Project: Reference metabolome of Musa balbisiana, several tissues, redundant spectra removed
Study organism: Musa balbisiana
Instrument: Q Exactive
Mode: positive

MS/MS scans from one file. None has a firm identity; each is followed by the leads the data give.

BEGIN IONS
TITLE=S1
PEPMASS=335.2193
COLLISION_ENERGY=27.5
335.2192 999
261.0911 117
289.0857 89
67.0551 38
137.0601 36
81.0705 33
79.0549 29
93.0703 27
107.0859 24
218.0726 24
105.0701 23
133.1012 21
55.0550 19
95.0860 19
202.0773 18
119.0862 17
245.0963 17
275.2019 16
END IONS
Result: Best ion formula, uncertain: C18H32NaO4+. The call may need more than this one scan. Confidence 0.73.
Fragment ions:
55.0550 C4H7+
67.0551 C5H7+
79.0549 C6H7+
81.0705 C6H9+
93.0703 C7H9+
95.0860 C7H11+
105.0701 C8H9+
107.0859 C8H11+
119.0862 C9H11+
133.1012 C10H13+
137.0601 C8H9O2+
275.2019 C18H27O2+ (H5NaO2 lost)
335.2192 precursor

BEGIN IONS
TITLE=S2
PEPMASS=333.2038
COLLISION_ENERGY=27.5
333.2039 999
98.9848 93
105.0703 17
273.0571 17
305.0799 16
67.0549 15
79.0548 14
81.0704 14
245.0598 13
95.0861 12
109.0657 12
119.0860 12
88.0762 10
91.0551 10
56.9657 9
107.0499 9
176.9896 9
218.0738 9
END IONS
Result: Best ion formula, uncertain: C18H30NaO4+. Confidence 0.80.
Fragment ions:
67.0549 C5H7+
79.0548 C6H7+
81.0704 C6H9+
91.0551 C7H7+
95.0861 C7H11+
105.0703 C8H9+
107.0499 C7H7O+
109.0657 C7H9O+
119.0860 C9H11+
333.2039 precursor

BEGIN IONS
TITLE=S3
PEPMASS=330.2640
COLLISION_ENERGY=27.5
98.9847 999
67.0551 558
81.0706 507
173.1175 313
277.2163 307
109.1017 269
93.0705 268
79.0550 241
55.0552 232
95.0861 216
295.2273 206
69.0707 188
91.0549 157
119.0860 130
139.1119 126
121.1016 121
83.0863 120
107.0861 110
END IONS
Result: C18H36NO4+; most likely C18H32O4 as [M+NH4]+. No structure assigned. Confidence 0.95.
Fragment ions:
55.0552 C4H7+
67.0551 C5H7+
69.0707 C5H9+
79.0550 C6H7+
81.0706 C6H9+
83.0863 C6H11+
91.0549 C7H7+
93.0705 C7H9+
95.0861 C7H11+
107.0861 C8H11+
109.1017 C8H13+
119.0860 C9H11+
121.1016 C9H13+
139.1119 C9H15O+
173.1175 C9H17O3+
277.2163 C18H29O2+ (2 H2O + NH3 lost)
295.2273 C18H31O3+ (H2O + NH3 lost)

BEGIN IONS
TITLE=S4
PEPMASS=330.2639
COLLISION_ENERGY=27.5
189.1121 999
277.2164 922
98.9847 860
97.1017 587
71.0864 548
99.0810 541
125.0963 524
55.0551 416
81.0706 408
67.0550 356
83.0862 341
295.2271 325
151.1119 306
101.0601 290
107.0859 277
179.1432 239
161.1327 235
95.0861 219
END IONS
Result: C18H36NO4+; most likely C18H32O4 as [M+NH4]+. No structure assigned. Confidence 0.87.
Fragment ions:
55.0551 C4H7+
67.0550 C5H7+
71.0864 C5H11+
81.0706 C6H9+
83.0862 C6H11+
95.0861 C7H11+
97.1017 C7H13+
99.0810 C6H11O+
101.0601 C5H9O2+
107.0859 C8H11+
125.0963 C8H13O+
151.1119 C10H15O+
161.1327 C12H17+
179.1432 C12H19O+
189.1121 C9H17O4+
277.2164 C18H29O2+ (2 H2O + NH3 lost)
295.2271 C18H31O3+ (H2O + NH3 lost)

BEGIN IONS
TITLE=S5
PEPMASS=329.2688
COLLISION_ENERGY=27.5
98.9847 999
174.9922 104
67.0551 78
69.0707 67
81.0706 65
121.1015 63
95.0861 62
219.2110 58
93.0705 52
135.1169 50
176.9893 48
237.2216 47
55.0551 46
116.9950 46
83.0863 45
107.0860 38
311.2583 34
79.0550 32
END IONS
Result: Fragments with one fitting formula: 121.1015 C9H13+, 95.0861 C7H11+, 93.0705 C7H9+, 81.0706 C6H9+. No confident formula. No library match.

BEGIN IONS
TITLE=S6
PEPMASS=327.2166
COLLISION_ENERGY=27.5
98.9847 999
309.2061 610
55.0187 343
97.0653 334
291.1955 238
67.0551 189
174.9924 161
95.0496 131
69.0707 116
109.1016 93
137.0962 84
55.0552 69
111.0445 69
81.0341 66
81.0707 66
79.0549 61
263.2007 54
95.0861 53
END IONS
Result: Ion formula C18H31O5+; adduct and structure open. Confidence 0.97.
Fragment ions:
55.0187 C3H3O+
55.0552 C4H7+
67.0551 C5H7+
69.0707 C5H9+
79.0549 C6H7+
81.0341 C5H5O+
81.0707 C6H9+
95.0496 C6H7O+
95.0861 C7H11+
97.0653 C6H9O+
109.1016 C8H13+
111.0445 C6H7O2+
137.0962 C9H13O+
263.2007 C17H27O2+ (CH2O2 + H2O lost)
291.1955 C18H27O3+ (2 H2O lost)
309.2061 C18H29O4+ (H2O lost)

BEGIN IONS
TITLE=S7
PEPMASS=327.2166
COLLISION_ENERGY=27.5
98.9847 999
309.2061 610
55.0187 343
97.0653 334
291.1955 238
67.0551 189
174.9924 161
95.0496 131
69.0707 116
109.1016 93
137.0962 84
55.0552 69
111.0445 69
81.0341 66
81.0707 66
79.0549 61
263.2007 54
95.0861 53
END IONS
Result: Ion formula C18H31O5+; adduct and structure open. Confidence 0.97.
Fragment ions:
55.0187 C3H3O+
55.0552 C4H7+
67.0551 C5H7+
69.0707 C5H9+
79.0549 C6H7+
81.0341 C5H5O+
81.0707 C6H9+
95.0496 C6H7O+
95.0861 C7H11+
97.0653 C6H9O+
109.1016 C8H13+
111.0445 C6H7O2+
137.0962 C9H13O+
263.2007 C17H27O2+ (CH2O2 + H2O lost)
291.1955 C18H27O3+ (2 H2O lost)
309.2061 C18H29O4+ (H2O lost)

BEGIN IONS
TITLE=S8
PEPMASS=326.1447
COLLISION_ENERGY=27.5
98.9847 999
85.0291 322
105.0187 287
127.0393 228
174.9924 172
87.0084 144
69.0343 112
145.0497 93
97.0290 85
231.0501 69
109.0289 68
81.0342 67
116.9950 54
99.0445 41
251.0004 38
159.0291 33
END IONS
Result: C12H24NO9+; most likely C12H20O9 as [M+NH4]+. No structure assigned. Some main peaks are unassigned, so the spectrum may be mixed.

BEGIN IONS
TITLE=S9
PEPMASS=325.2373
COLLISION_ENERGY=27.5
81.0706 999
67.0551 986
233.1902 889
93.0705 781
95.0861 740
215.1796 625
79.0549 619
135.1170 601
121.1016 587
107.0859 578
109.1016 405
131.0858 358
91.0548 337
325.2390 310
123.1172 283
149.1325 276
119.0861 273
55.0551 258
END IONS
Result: Probably MG 16:3, C19H32O4, as [M+H]+. Confidence 0.84.
Fragment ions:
55.0551 C4H7+
67.0551 C5H7+
79.0549 C6H7+
81.0706 C6H9+
91.0548 C7H7+
93.0705 C7H9+
95.0861 C7H11+
107.0859 C8H11+
109.1016 C8H13+
119.0861 C9H11+
121.1016 C9H13+
123.1172 C9H15+
131.0858 C10H11+
135.1170 C10H15+
149.1325 C11H17+
215.1796 C16H23+
233.1902 C16H25O+ (C3H8O3 lost)
325.2390 precursor

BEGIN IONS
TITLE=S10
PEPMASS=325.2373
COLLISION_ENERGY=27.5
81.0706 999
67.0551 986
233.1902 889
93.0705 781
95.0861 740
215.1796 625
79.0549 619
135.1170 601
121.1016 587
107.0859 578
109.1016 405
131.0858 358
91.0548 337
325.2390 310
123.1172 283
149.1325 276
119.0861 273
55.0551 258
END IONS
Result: Probably MG 16:3, C19H32O4, as [M+H]+. Confidence 0.86.
Fragment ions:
55.0551 C4H7+
67.0551 C5H7+
79.0549 C6H7+
81.0706 C6H9+
91.0548 C7H7+
93.0705 C7H9+
95.0861 C7H11+
107.0859 C8H11+
109.1016 C8H13+
119.0861 C9H11+
121.1016 C9H13+
123.1172 C9H15+
131.0858 C10H11+
135.1170 C10H15+
149.1325 C11H17+
215.1796 C16H23+
233.1902 C16H25O+ (C3H8O3 lost)
325.2390 precursor

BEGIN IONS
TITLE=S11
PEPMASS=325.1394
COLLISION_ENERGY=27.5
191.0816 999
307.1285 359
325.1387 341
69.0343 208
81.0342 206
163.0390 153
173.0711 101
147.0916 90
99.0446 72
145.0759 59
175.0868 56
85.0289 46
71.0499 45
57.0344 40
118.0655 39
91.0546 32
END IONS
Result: Likely Quinoxalinedione + 2Methyl +, Cc1cc2[nH]c(=O)c(=O)n(CC(O)C(O)C(O)CO)c2cc1C (C15H20N2O6, [M+H]+). Class: Diazanaphthalenes. Confidence 0.81.
Fragment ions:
57.0344 C3H5O+
69.0343 C4H5O+
71.0499 C4H7O+
81.0342 C5H5O+
85.0289 C4H5O2+
99.0446 C5H7O2+
145.0759 C9H9N2+
147.0916 C9H11N2+
163.0390 C9H7O3+
173.0711 C10H9N2O+
175.0868 C10H11N2O+
191.0816 C10H11N2O2+
307.1285 C15H19N2O5+ (H2O lost)
325.1387 precursor
Ranked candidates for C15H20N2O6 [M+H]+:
Quinoxalinedione + 2Methyl +, Cc1cc2[nH]c(=O)c(=O)n(CC(O)C(O)C(O)CO)c2cc1C 0.81
something else 0.19

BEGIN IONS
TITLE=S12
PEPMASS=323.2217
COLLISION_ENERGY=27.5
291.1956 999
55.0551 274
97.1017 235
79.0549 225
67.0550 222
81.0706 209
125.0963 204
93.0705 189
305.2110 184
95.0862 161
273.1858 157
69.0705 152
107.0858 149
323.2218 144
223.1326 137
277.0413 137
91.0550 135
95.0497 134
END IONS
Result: A weak lead: FA 18:4;O2 methyl ester, C19H30O4, [M+H]+. Confidence 0.69.
Fragment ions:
55.0551 C4H7+
67.0550 C5H7+
69.0705 C5H9+
79.0549 C6H7+
81.0706 C6H9+
91.0550 C7H7+
93.0705 C7H9+
95.0497 C6H7O+
95.0862 C7H11+
97.1017 C7H13+
107.0858 C8H11+
125.0963 C8H13O+
223.1326 C13H19O3+
273.1858 C18H25O2+ (CH6O2 lost)
291.1956 C18H27O3+ (CH4O lost)
305.2110 C19H29O3+ (H2O lost)
323.2218 precursor

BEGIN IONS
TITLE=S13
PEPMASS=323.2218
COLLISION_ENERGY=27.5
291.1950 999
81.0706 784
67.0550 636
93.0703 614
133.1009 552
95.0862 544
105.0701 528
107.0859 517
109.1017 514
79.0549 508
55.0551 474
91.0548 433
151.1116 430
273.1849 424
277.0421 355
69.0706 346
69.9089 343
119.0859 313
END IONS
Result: Ion formula C19H31O4+; adduct and structure open. Confidence 1.00.
Fragment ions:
55.0551 C4H7+
67.0550 C5H7+
69.0706 C5H9+
79.0549 C6H7+
81.0706 C6H9+
91.0548 C7H7+
93.0703 C7H9+
95.0862 C7H11+
105.0701 C8H9+
107.0859 C8H11+
109.1017 C8H13+
119.0859 C9H11+
133.1009 C10H13+
151.1116 C10H15O+
273.1849 C18H25O2+ (CH6O2 lost)

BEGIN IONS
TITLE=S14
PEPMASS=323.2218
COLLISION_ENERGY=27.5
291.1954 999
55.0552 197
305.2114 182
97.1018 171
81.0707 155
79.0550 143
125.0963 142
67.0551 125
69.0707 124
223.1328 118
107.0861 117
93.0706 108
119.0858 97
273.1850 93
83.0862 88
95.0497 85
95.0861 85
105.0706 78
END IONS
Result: A weak lead: FA 18:4;O2 methyl ester, C19H30O4, [M+H]+. Confidence 0.69.
Fragment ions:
55.0552 C4H7+
67.0551 C5H7+
69.0707 C5H9+
79.0550 C6H7+
81.0707 C6H9+
83.0862 C6H11+
93.0706 C7H9+
95.0497 C6H7O+
95.0861 C7H11+
97.1018 C7H13+
105.0706 C8H9+
107.0861 C8H11+
119.0858 C9H11+
125.0963 C8H13O+
223.1328 C13H19O3+
273.1850 C18H25O2+ (CH6O2 lost)
291.1954 C18H27O3+ (CH4O lost)
305.2114 C19H29O3+ (H2O lost)

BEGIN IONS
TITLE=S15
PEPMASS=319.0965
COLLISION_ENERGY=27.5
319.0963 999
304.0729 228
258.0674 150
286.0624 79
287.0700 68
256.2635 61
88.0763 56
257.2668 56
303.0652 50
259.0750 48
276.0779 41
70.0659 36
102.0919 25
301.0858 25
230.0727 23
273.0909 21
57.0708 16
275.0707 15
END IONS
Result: Losses from the precursor: H2O to 301.0858, CH4O to 287.0700, C2H4O2 to 259.0750. Fragments with one fitting formula: 102.0919 C5H12NO+, 88.0763 C4H10NO+. Candidate ion formulas, none certain: C12H19N2O6S+ (score 0.09, explains 78%). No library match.

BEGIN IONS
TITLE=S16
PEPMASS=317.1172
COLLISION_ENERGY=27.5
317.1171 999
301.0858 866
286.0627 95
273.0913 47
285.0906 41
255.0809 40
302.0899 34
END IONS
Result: Candidate ion formulas, none certain: C21H17O3+ (score 0.85, explains 73%). Under C21H17O3+: fragment formulas: 301.0858 C20H13O3+, 273.0913 C19H13O2+, 255.0809 C19H11O+. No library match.

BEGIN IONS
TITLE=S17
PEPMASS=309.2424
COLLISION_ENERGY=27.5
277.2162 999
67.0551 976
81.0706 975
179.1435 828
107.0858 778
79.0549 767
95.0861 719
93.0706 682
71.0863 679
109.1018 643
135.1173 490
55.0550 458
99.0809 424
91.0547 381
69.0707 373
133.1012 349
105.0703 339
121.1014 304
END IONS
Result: A weak lead: FA 18:3;O methyl ester, C19H32O3, [M+H]+. Confidence 0.62.
Fragment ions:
55.0550 C4H7+
67.0551 C5H7+
69.0707 C5H9+
71.0863 C5H11+
79.0549 C6H7+
81.0706 C6H9+
91.0547 C7H7+
93.0706 C7H9+
95.0861 C7H11+
99.0809 C6H11O+
105.0703 C8H9+
107.0858 C8H11+
109.1018 C8H13+
121.1014 C9H13+
133.1012 C10H13+
135.1173 C10H15+
179.1435 C12H19O+
277.2162 C18H29O2+ (CH4O lost)

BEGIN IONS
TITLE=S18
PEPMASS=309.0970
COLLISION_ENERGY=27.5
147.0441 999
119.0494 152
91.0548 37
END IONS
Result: [M+H-H2O]+ of C15H18O8; a weak lead is O=C(C=Cc1ccc(O)cc1)OC1C(O)OC(CO)C(O)C1O or something close to it. Class: Cinnamic acids and derivatives. Confidence 0.51.
Fragment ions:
119.0494 C8H7O+
147.0441 C9H7O2+

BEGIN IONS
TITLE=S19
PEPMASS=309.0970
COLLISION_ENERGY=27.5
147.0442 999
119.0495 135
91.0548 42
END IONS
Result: [M+H-H2O]+ of C15H18O8; a weak lead is O=C(C=Cc1ccc(O)cc1)OC1C(O)OC(CO)C(O)C1O or something close to it. Class: Cinnamic acids and derivatives. Confidence 0.51.
Fragment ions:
91.0548 C7H7+
119.0495 C8H7O+
147.0442 C9H7O2+

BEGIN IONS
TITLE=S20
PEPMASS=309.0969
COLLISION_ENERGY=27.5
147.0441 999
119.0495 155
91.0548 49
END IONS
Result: [M+H-H2O]+ of C15H18O8; a weak lead is O=C(C=Cc1ccc(O)cc1)OC1C(O)OC(CO)C(O)C1O or something close to it. Confidence 0.51.
Fragment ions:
91.0548 C7H7+
119.0495 C8H7O+
147.0441 C9H7O2+

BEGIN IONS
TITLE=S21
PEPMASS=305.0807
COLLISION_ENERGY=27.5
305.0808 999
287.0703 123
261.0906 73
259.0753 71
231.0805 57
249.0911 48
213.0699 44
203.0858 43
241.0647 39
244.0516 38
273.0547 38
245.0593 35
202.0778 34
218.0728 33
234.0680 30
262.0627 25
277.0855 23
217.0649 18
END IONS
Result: C19H13O4+; most likely C19H12O4 as [M+H]+. No structure assigned. Confidence 0.89.
Fragment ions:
202.0778 C16H10+•
203.0858 C16H11+
213.0699 C17H9+ (C2H4O4 lost)
217.0649 C16H9O+ (C3H4O3 lost)
218.0728 C16H10O+•
231.0805 C17H11O+ (C2H2O3 lost)
234.0680 C16H10O2+•
245.0593 C17H9O2+ (C2H4O2 lost)
249.0911 C17H13O2+ (C2O2 lost)
259.0753 C18H11O2+ (CH2O2 lost)
262.0627 C17H10O3+•
287.0703 C19H11O3+ (H2O lost)
305.0808 precursor

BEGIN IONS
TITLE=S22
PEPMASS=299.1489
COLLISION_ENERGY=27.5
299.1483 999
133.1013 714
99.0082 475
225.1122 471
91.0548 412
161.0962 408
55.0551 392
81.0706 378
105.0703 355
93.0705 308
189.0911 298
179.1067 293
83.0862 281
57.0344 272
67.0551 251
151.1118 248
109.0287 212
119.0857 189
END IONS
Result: C15H23O6+; most likely C15H22O6 as [M+H]+. No structure assigned. Confidence 0.80.
Fragment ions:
55.0551 C4H7+
57.0344 C3H5O+
67.0551 C5H7+
81.0706 C6H9+
83.0862 C6H11+
91.0548 C7H7+
93.0705 C7H9+
99.0082 C4H3O3+
105.0703 C8H9+
109.0287 C6H5O2+
119.0857 C9H11+
133.1013 C10H13+
151.1118 C10H15O+
161.0962 C11H13O+
179.1067 C11H15O2+
189.0911 C12H13O2+
225.1122 C12H17O4+ (C3H6O2 lost)
299.1483 precursor

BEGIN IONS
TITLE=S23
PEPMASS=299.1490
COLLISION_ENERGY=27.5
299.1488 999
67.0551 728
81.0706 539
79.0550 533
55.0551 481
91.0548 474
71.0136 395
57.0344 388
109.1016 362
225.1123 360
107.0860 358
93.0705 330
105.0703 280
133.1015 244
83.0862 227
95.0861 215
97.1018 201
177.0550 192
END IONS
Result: C15H23O6+; most likely C15H22O6 as [M+H]+. No structure assigned. Confidence 0.82.
Fragment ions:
55.0551 C4H7+
57.0344 C3H5O+
67.0551 C5H7+
71.0136 C3H3O2+
79.0550 C6H7+
81.0706 C6H9+
83.0862 C6H11+
91.0548 C7H7+
93.0705 C7H9+
95.0861 C7H11+
97.1018 C7H13+
105.0703 C8H9+
107.0860 C8H11+
109.1016 C8H13+
133.1015 C10H13+
225.1123 C12H17O4+ (C3H6O2 lost)
299.1488 precursor

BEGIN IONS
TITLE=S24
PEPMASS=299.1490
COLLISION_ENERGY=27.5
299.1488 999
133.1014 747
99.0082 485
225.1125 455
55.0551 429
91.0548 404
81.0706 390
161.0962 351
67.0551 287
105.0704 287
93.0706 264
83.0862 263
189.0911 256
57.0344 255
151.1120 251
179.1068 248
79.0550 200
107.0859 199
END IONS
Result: C15H23O6+; most likely C15H22O6 as [M+H]+. No structure assigned. Confidence 0.80.
Fragment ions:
55.0551 C4H7+
57.0344 C3H5O+
67.0551 C5H7+
79.0550 C6H7+
81.0706 C6H9+
83.0862 C6H11+
91.0548 C7H7+
93.0706 C7H9+
99.0082 C4H3O3+
105.0704 C8H9+
107.0859 C8H11+
133.1014 C10H13+
151.1120 C10H15O+
161.0962 C11H13O+
179.1068 C11H15O2+
189.0911 C12H13O2+
225.1125 C12H17O4+ (C3H6O2 lost)
299.1488 precursor

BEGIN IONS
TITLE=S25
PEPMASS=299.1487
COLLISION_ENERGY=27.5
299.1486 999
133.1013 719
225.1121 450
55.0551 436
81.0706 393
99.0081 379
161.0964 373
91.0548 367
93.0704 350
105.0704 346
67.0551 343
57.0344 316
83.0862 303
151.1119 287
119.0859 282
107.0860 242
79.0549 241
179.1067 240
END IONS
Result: C15H23O6+; most likely C15H22O6 as [M+H]+. No structure assigned. Confidence 0.80.
Fragment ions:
55.0551 C4H7+
57.0344 C3H5O+
67.0551 C5H7+
79.0549 C6H7+
81.0706 C6H9+
83.0862 C6H11+
91.0548 C7H7+
93.0704 C7H9+
99.0081 C4H3O3+
105.0704 C8H9+
107.0860 C8H11+
119.0859 C9H11+
133.1013 C10H13+
151.1119 C10H15O+
161.0964 C11H13O+
179.1067 C11H15O2+
225.1121 C12H17O4+ (C3H6O2 lost)
299.1486 precursor
